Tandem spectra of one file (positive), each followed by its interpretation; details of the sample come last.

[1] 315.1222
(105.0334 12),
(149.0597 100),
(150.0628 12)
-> [M+H]+ of C18H18O5; best candidate, uncertain: Diethylene glycol dibenzoate, O=C(OCCOCCOC(=O)c1ccccc1)c1ccccc1. (p = 0.62). Retention 317 s.
Possible structures for C18H18O5 [M+H]+ (probability): Diethylene glycol dibenzoate, O=C(OCCOCCOC(=O)c1ccccc1)c1ccccc1: 0.62 | something else: 0.38
Peak formulas, by exact mass: 105.0334: C7H5O+ | 149.0597: C9H9O2+

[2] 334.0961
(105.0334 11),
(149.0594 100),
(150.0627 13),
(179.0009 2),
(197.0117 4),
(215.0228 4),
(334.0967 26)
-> No annotation. Retention 318 s.

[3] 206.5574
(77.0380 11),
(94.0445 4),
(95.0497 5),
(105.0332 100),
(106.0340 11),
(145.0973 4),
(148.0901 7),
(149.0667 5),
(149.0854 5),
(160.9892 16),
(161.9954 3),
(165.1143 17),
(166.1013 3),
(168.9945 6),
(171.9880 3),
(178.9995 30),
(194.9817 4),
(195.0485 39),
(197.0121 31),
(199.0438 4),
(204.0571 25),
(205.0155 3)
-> Not annotated. Retention 320 s.

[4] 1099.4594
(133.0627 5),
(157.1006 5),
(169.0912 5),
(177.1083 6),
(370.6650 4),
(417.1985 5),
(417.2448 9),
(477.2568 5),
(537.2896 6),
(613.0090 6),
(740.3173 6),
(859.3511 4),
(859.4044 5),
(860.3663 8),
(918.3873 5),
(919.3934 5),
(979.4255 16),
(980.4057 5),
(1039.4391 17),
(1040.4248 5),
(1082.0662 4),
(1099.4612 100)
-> Losses from the precursor: C2H4O2 to 1039.4391, C6H12O6 to 919.3934. Low-mass fragments fit 157.1006 C12H13+. Retention 323 s.

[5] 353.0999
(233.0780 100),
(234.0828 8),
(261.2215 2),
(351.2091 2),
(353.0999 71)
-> C18H18NaO6+; most likely C18H18O6 as [M+Na]+. No structure assigned. (p = 0.77). Retention 327 s.
Possible structures for C18H18O6 [M+Na]+ (probability): O=C(OCCOCCOC(=O)c1ccccc1O)c1ccccc1 (in silico): 0.19 | something else: 0.81
Peak formulas, by exact mass: 233.0780: C11H14NaO4+ | 353.0999: C18H18NaO6+ (precursor)

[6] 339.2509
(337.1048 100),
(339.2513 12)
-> Ion formula probably C18H36NaO4+. Much of the strong signal is not assigned to this ion. Retention 328 s.

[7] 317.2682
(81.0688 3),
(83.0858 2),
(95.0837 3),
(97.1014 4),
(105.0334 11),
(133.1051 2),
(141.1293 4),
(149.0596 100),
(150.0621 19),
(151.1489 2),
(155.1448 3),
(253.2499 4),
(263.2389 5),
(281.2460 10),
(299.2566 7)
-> C18H37O4+; most likely C18H36O4 as [M+H]+. No structure assigned. Retention 328 s.

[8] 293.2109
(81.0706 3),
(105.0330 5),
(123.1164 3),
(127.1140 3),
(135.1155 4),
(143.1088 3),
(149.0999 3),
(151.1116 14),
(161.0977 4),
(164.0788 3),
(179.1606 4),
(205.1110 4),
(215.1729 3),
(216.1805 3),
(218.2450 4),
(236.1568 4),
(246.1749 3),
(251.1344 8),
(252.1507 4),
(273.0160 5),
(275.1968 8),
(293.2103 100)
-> Ion formula C18H29O3+; adduct and structure open. Retention 330 s.

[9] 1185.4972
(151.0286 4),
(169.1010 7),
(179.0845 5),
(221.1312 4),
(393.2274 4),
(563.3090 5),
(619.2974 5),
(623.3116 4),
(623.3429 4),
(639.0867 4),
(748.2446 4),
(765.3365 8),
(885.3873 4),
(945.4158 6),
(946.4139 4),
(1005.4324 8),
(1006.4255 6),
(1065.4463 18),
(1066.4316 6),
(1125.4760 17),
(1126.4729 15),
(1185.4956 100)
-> Losses from the precursor: C2H4O2 to 1125.4760, C6H12O6 to 1005.4324. Low-mass fragments fit 169.1010 C13H13+. Retention 330 s.

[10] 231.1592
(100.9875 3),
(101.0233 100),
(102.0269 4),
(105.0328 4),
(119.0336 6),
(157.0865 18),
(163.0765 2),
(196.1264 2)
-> Likely Dibutyl succinate, CCCCOC(=O)CCC(=O)OCCCC (C12H22O4, [M+H]+). Likely class: Fatty Acyls. (p = 0.81). Retention 332 s.
Possible structures for C12H22O4 [M+H]+ (probability): Dibutyl succinate, CCCCOC(=O)CCC(=O)OCCCC: 0.81 | something else: 0.19
Peak formulas, by exact mass: 101.0233: C4H5O3+ | 105.0328: C7H5O+ | 119.0336: C4H7O4+ | 157.0865: C8H13O3+ (piece *C(=O)CCC(=O)OCCCC)

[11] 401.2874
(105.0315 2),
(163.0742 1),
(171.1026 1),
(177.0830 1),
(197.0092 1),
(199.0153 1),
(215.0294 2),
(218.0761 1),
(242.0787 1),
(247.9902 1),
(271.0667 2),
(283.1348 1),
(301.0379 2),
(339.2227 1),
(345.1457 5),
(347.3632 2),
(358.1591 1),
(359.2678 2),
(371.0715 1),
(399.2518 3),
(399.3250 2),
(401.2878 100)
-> Ion formula probably C20H42NaO6+. This ion alone may not settle the call. Retention 335 s.

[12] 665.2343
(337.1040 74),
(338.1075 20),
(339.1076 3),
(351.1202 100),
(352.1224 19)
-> Tentative formulas, best first: C34H37N2O12+ (score 0.08, explains 100%). Retention 336 s.

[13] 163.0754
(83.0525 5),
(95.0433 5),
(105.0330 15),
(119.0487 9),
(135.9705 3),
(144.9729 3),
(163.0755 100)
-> C10H11O2+; most likely C10H10O2 as [M+H]+. No structure assigned. (p = 0.88). Retention 337 s.
Possible structures for C10H10O2 [M+H]+ (probability): 2-(2H-pyran-2-yl)-2H-pyran, C1=COC(C2C=CC=CO2)C=C1: 0.10 | Allyl benzoate, C=CCOC(=O)c1ccccc1: 0.10 | Benzoylacetone, CC(=O)CC(=O)c1ccccc1: 0.10 | something else: 0.70
Peak formulas, by exact mass: 105.0330: C7H5O+ | 119.0487: C8H7O+ | 163.0755: C10H11O2+ (precursor)

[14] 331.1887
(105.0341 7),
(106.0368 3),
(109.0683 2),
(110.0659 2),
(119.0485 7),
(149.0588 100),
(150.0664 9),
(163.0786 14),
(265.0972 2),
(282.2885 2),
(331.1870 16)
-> Ion formula probably C20H27O4+. This scan alone may not settle the call. (p = 0.87). Retention 339 s.
Peak formulas, by exact mass: 105.0341: C7H5O+ | 119.0485: C8H7O+ | 149.0588: C9H9O2+ | 331.1870: C20H27O4+ (precursor)

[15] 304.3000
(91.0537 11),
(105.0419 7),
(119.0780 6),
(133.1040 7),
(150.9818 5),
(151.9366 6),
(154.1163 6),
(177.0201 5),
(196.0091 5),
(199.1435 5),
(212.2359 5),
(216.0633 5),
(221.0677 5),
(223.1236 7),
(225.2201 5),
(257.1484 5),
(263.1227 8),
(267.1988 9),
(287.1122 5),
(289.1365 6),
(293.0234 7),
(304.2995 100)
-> Ion formula probably C21H38N+. Retention 339 s.

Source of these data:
Organism or sample type: Homo sapiens
Acquired on: maXis
Run details: material: feces
Project: Danone fermentation study
Accession: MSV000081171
